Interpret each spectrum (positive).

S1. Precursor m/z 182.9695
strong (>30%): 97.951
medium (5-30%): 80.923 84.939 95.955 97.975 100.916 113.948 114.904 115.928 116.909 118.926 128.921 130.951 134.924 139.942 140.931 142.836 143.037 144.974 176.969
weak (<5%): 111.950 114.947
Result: Likely inorganic or metal-containing ion. RT 66 s.

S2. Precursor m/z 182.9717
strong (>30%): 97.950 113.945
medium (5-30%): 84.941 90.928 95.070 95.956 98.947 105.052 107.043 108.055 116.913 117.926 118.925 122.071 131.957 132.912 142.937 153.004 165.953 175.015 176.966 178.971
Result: Likely inorganic or metal-containing ion. RT 71 s.

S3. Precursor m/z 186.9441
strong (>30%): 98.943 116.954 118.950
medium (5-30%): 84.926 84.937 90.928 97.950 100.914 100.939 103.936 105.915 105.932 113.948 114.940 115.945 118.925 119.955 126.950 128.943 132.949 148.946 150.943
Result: Likely inorganic or metal-containing ion. RT 55 s.

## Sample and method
MS platform: maXis
Method: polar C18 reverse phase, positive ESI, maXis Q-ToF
Run type: blank
Data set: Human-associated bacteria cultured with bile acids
